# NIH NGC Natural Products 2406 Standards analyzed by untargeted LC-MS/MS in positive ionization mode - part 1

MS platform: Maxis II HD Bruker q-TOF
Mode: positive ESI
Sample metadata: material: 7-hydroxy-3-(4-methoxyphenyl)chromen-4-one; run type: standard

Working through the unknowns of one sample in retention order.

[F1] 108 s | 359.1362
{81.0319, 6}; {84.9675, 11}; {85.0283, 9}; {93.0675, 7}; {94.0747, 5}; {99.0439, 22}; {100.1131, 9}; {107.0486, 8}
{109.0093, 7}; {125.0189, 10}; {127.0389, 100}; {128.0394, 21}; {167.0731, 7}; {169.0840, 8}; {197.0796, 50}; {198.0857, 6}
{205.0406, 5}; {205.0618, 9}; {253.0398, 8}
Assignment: Ion C16H23O9+, likely [M+H]+ of C16H22O9; structure open.
Ranked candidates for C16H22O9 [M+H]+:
- sweroside, C=CC1C(OC2OC(CO)C(O)C(O)C2O)OC=C2C(=O)OCCC21 0.34
- other 0.66

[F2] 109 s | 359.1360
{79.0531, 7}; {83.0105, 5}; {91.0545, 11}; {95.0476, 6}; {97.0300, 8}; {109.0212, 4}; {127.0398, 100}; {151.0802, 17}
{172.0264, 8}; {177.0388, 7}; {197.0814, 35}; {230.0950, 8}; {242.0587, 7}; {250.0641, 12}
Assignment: Assigned ions: 197.0814 C10H13O4+, 127.0398 C6H7O3+. [M+H]+ of C16H22O9; probably sweroside, C=CC1C(OC2OC(CO)C(O)C(O)C2O)OC=C2C(=O)OCCC21 or a near isomer.
Ranked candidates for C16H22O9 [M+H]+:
- sweroside, C=CC1C(OC2OC(CO)C(O)C(O)C2O)OC=C2C(=O)OCCC21 0.84
- C=CC1CCOC(OC2OC(CO)C(O)C(O)C2O)C2=COC(=O)C21 0.06
- other 0.10

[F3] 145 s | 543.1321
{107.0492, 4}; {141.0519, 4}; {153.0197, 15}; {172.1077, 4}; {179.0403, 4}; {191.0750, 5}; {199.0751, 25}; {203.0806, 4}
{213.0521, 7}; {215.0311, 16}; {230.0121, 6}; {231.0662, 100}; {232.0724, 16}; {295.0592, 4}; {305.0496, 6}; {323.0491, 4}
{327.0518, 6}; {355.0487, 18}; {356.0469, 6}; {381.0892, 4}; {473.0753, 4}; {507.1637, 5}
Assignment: [M+H]+ of C30H22O10; a weak lead is O=C1Oc2cc(O)cc(O)c2C(c2ccc(O)cc2)C1C1C(=O)Oc2cc(O)cc(O)c2C1c1ccc(O)cc1 or something close to it.
Ranked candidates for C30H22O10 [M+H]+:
- O=C1Oc2cc(O)cc(O)c2C(c2ccc(O)cc2)C1C1C(=O)Oc2cc(O)cc(O)c2C1c1ccc(O)cc1 0.49
- Chamaejasmin, O=C1c2c(O)cc(O)cc2OC(c2ccc(O)cc2)C1C1C(=O)c2c(O)cc(O)cc2OC1c1ccc(O)cc1 0.04
- other 0.47

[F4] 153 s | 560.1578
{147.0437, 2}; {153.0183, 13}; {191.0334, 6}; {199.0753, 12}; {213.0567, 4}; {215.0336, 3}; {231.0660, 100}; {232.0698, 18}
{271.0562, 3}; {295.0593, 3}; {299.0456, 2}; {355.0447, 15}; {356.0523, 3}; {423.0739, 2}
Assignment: [M+NH4]+ of C30H22O10, probably O=C1Oc2cc(O)cc(O)c2C(c2ccc(O)cc2)C1C1C(=O)Oc2cc(O)cc(O)c2C1c1ccc(O)cc1.
Ranked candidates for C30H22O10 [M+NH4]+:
- O=C1Oc2cc(O)cc(O)c2C(c2ccc(O)cc2)C1C1C(=O)Oc2cc(O)cc(O)c2C1c1ccc(O)cc1 0.81
- Chamaejasmin, O=C1c2c(O)cc(O)cc2OC(c2ccc(O)cc2)C1C1C(=O)c2c(O)cc(O)cc2OC1c1ccc(O)cc1 0.07
- other 0.12

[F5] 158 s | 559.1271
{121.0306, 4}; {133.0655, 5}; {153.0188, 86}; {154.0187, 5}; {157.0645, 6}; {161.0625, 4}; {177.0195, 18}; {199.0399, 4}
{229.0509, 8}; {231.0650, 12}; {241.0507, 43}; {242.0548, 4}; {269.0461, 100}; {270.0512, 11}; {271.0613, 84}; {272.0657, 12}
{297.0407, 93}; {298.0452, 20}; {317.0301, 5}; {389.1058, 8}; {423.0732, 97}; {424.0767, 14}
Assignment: [M+H]+ of C30H22O11; probably Garcinia biflavonoid 1, O=C1c2c(O)cc(O)c(C3C(=O)c4c(O)cc(O)cc4OC3c3ccc(O)cc3)c2OC(c2ccc(O)cc2)C1O or a near isomer.
Ranked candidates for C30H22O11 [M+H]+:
- Garcinia biflavonoid 1, O=C1c2c(O)cc(O)c(C3C(=O)c4c(O)cc(O)cc4OC3c3ccc(O)cc3)c2OC(c2ccc(O)cc2)C1O 0.26
- O=C1CC(c2ccc(O)c(O)c2)Oc2c1c(O)cc(O)c2C1C(=O)c2c(O)cc(O)cc2OC1c1ccc(O)cc1 0.16
- O=C1c2c(O)cc(O)cc2OC(c2ccc(O)cc2)C1c1c(O)cc2c(c1O)C(=O)C(O)(Cc1ccc(O)cc1)O2 0.04
- O=C(C(O)=Cc1ccc(O)cc1)c1c(O)cc(O)c(C2C(=O)c3c(O)cc(O)cc3OC2c2ccc(O)cc2)c1O 0.03
- other 0.51

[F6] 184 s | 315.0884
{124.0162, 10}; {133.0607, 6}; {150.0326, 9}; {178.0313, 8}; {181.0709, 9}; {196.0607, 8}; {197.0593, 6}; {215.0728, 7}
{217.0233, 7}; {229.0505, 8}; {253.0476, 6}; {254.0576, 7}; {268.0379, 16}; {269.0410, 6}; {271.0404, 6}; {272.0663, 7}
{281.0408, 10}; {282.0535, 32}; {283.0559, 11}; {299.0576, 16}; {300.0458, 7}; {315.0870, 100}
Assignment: Ion formula probably C17H15O6+.
Ranked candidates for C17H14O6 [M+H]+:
- Gnaphaliin b, COc1cc(O)c2c(=O)c(O)c(-c3ccccc3)oc2c1OC 0.04
- COc1c(OC)c2c3c(oc(=O)c4cc(O)cc(c43)CC2)c1O 0.03
- 2',7-Dihydroxy-4',5'-dimethoxyisoflavone, COc1cc(O)c(-c2coc3cc(O)ccc3c2=O)cc1OC 0.03
- other 0.90

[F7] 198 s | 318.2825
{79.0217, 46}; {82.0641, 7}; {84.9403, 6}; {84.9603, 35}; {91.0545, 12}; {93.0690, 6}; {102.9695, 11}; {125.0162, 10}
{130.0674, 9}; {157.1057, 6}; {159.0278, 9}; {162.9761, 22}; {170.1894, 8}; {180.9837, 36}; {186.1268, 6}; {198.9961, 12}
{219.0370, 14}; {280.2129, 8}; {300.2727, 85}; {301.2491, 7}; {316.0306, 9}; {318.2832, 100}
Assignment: The ion is C21H36NO+. This scan alone may not settle the call.

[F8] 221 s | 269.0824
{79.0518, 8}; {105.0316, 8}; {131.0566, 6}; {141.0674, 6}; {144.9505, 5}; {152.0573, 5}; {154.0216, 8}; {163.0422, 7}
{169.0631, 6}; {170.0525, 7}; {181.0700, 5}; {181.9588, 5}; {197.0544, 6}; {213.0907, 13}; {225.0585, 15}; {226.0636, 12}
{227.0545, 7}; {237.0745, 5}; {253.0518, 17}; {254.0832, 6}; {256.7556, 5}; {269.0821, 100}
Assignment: Fragments: 253.0518 C15H9O4+, 213.0907 C14H13O2+, 169.0631 C12H9O+. Ion C16H13O4+, likely [M+H]+ of C16H12O4; structure open.

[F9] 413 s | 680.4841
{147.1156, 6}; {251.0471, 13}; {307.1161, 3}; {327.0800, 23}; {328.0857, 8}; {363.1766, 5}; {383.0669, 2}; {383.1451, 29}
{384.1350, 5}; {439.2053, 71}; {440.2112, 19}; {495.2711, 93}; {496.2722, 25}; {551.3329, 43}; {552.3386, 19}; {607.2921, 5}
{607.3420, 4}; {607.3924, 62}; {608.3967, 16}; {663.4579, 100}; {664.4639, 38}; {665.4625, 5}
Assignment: Fragments: 663.4579 C42H64O4P+, 607.3924 C38H56O4P+, 551.3329 C34H48O4P+, 495.2711 C30H40O4P+, 439.2053 C26H32O4P+, 383.1451 C22H24O4P+. [M+NH4]+ of C42H63O4P, probably Tris(2,4-di-tert-butylphenyl)phosphate, CC(C)(C)c1ccc(OP(=O)(Oc2ccc(C(C)(C)C)cc2C(C)(C)C)Oc2ccc(C(C)(C)C)cc2C(C)(C)C)c(C(C)(C)C)c1.
Ranked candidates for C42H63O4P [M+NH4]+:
- Tris(2,4-di-tert-butylphenyl)phosphate, CC(C)(C)c1ccc(OP(=O)(Oc2ccc(C(C)(C)C)cc2C(C)(C)C)Oc2ccc(C(C)(C)C)cc2C(C)(C)C)c(C(C)(C)C)c1 0.84
- other 0.16
